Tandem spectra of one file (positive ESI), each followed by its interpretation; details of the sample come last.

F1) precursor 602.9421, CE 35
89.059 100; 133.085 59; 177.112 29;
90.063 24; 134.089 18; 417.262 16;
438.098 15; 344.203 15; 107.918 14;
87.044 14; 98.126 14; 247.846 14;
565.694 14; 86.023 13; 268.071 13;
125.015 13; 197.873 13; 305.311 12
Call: Small ions: 133.085 C6H13O3+, 89.059 C4H9O2+, 87.044 C4H7O2+, 86.023 C3H4NO2+. The spectrum may be mixed. RT = 1.0 min

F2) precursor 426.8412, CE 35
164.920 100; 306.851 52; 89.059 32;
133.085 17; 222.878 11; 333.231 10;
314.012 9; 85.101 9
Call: Small ions: 133.085 C6H13O3+, 89.059 C4H9O2+, 85.101 C6H13+. RT = 0.9 min

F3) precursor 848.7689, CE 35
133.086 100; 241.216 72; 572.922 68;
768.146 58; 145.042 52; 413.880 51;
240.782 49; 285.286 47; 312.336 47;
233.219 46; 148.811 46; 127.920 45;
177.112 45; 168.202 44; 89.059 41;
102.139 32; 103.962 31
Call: Tentative composition C53H102NO6+. RT = 0.8 min

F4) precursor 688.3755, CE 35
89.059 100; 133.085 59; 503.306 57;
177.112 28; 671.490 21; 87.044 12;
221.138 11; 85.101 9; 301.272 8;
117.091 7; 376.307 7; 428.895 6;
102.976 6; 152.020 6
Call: Small ions: 133.085 C6H13O3+, 117.091 C6H13O2+, 89.059 C4H9O2+, 87.044 C4H7O2+, 85.101 C6H13+. RT = 0.9 min

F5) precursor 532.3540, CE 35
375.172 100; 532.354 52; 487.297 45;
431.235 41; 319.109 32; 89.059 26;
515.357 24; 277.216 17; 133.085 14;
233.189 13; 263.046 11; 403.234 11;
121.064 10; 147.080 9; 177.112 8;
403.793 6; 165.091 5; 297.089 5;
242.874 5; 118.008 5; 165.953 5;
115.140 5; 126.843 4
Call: Losses from the precursor: C2H7N to 487.297. Small ions: 165.091 C10H13O2+, 133.085 C6H13O3+, 121.064 C8H9O+, 89.059 C4H9O2+. RT = 0.6 min

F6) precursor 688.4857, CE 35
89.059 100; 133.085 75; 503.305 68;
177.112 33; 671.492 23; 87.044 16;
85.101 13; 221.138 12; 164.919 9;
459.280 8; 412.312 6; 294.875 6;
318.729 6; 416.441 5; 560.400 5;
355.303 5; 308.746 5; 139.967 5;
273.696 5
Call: Small ions: 133.085 C6H13O3+, 89.059 C4H9O2+, 87.044 C4H7O2+, 85.101 C6H13+. RT = 1.1 min

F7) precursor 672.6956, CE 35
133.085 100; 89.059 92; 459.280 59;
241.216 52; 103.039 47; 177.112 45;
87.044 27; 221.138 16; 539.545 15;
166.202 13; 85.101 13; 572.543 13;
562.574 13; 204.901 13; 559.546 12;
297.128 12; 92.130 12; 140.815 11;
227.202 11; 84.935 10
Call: Small ions: 133.085 C6H13O3+, 103.039 C4H7O3+, 89.059 C4H9O2+, 87.044 C4H7O2+, 85.101 C6H13+. RT = 1.0 min

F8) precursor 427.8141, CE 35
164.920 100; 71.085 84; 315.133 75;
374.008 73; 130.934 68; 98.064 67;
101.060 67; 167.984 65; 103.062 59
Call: Reads as inorganic or metal-containing ion. This scan alone may not settle the call. Estimated probability 0.78. RT = 0.6 min

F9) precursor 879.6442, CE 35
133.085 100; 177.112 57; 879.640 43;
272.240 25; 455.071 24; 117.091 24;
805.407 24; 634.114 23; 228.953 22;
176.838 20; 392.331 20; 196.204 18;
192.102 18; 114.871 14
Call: Small ions: 133.085 C6H13O3+, 117.091 C6H13O2+. RT = 1.0 min

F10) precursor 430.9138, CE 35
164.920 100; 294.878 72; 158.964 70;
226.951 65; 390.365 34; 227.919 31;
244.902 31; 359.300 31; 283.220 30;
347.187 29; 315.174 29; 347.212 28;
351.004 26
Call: Reads as salt cluster ion (C6H6O12Na7+). This scan alone may not settle the call. Estimated probability 0.83. RT = 1.1 min

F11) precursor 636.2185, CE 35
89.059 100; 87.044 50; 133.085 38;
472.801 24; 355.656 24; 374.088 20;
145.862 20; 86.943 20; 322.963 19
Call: Small ions: 133.085 C6H13O3+, 89.059 C4H9O2+, 87.044 C4H7O2+. RT = 0.8 min

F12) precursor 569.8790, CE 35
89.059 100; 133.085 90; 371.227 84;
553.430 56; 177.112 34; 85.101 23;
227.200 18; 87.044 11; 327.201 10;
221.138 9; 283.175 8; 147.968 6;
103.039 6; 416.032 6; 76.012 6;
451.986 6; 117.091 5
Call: Small ions: 133.085 C6H13O3+, 117.091 C6H13O2+, 103.039 C4H7O3+, 89.059 C4H9O2+, 87.044 C4H7O2+, 85.101 C6H13+. RT = 1.2 min

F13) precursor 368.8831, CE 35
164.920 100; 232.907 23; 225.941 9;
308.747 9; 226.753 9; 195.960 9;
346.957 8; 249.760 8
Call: Reads as inorganic or metal-containing ion. Estimated probability 0.65. RT = 0.8 min

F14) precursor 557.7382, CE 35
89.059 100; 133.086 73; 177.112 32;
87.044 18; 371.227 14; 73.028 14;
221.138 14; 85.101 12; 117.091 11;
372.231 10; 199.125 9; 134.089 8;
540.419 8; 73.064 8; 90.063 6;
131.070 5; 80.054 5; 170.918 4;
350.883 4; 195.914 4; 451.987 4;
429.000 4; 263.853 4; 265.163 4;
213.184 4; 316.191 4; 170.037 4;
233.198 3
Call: Small ions: 133.086 C6H13O3+, 131.070 C6H11O3+, 117.091 C6H13O2+, 89.059 C4H9O2+, 87.044 C4H7O2+, 85.101 C6H13+, 73.064 C4H9O+, 73.028 C3H5O2+. RT = 0.8 min

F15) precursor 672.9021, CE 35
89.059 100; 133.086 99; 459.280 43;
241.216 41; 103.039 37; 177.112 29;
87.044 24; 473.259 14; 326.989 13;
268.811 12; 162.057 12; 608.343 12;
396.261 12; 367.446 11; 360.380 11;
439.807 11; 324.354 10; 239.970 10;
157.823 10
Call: Small ions: 133.086 C6H13O3+, 103.039 C4H7O3+, 89.059 C4H9O2+, 87.044 C4H7O2+. RT = 0.7 min

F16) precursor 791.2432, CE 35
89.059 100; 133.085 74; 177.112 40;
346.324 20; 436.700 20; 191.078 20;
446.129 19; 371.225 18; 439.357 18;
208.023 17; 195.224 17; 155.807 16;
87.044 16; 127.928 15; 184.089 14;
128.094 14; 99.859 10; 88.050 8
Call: Small ions: 133.085 C6H13O3+, 89.059 C4H9O2+, 87.044 C4H7O2+. RT = 1.0 min

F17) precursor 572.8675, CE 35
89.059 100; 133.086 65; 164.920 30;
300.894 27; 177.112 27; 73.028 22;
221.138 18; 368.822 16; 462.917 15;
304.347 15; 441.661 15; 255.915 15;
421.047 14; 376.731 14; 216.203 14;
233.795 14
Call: Small ions: 133.086 C6H13O3+, 89.059 C4H9O2+, 73.028 C3H5O2+. RT = 1.2 min

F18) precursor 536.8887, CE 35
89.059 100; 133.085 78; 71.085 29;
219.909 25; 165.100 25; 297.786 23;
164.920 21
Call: Small ions: 133.085 C6H13O3+, 89.059 C4H9O2+, 71.085 C5H11+. The spectrum may be mixed. RT = 0.8 min

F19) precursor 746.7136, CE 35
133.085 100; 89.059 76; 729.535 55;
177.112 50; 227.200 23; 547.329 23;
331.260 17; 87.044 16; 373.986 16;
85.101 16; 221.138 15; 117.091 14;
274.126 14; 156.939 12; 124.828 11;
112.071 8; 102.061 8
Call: Small ions: 133.085 C6H13O3+, 117.091 C6H13O2+, 89.059 C4H9O2+, 87.044 C4H7O2+, 85.101 C6H13+. RT = 1.1 min

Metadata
Instrument: Obitrap ID-X Tribrid
Sample: method: reversed-phase C18, positive ESI, lipidomics; run type: pooled QC; material: Bone
Data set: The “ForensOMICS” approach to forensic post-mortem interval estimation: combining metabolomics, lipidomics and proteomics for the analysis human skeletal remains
